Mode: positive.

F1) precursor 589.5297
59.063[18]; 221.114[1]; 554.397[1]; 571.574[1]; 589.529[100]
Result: Best ion formula, uncertain: C37H69N2O3+. Another ion of the same compound would help confirm this. RT = 8.2 min

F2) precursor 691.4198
301.140[32] (C16H22NaO4+); 413.266[100]; 691.419[34] (C40H60NaO8+ (precursor))
Result: Best ion formula, uncertain: C40H60NaO8+. RT = 8.3 min

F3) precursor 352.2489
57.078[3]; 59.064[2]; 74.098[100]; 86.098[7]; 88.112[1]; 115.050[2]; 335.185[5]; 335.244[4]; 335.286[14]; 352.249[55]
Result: Composition C20H34NO4+; not identified further. This scan alone may not settle the call. RT = 8.4 min

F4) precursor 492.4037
60.083[3]; 60.088[2]; 100.118[1]; 101.105[2]; 102.127[100] (C6H16N+); 149.023[7] (C8H5O3+); 391.287[5]; 411.094[2]; 411.110[3]; 457.182[3]; 457.264[3]; 475.282[6]; 492.406[79] (C30H54NO4+ (precursor))
Result: Best ion formula, uncertain: C30H54NO4+. This scan alone may not settle the call. RT = 8.4 min

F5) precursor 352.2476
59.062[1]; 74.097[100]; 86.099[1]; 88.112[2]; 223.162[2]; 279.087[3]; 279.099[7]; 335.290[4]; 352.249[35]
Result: Composition C20H34NO4+; not identified further. This scan alone may not settle the call. RT = 8.7 min

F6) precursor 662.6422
264.269[20] (C18H34N+); 278.284[11] (C19H36N+); 282.276[2]; 440.381[1]; 462.365[1]; 614.642[3]; 626.622[9] (C43H80NO+ (loss of 2 H2O)); 644.634[100] (C43H82NO2+ (loss of H2O)); 645.404[1]; 660.534[2]; 662.642[54] (C43H84NO3+ (precursor))
Result: Tentatively the lipid Cer 43:2;O2 (C43H83NO3, [M+H]+). RT = 8.7 min

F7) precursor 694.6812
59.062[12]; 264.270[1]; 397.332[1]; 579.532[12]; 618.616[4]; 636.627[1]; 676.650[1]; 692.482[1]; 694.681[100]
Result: Likely inorganic or metal-containing ion. RT = 8.7 min

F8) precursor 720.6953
59.062[5]; 88.111[1]; 184.072[3]; 186.086[1]; 253.251[1]; 296.308[1]; 369.354[1]; 520.482[1]; 579.536[34] (C38H70NNaO+•); 601.613[2]; 619.627[2]; 619.652[2]; 644.641[1]; 685.420[1]; 685.700[1]; 703.666[1]; 720.695[100] (C48H91NNaO+ (precursor))
Result: Best ion formula, uncertain: C48H91NNaO+. This scan alone may not settle the call. RT = 8.7 min

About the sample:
Source: Homo sapiens
Method: positive mode QTOF
Treatment: subcutaneous leptin
Material: serum
Clinical group: fatty liver disease (NAFLD)
Time: 1 month
Data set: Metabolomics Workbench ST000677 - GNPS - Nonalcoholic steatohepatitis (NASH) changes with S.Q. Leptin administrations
Tags: Metabolomics Workbench, ST000677, MS analysis
MassIVE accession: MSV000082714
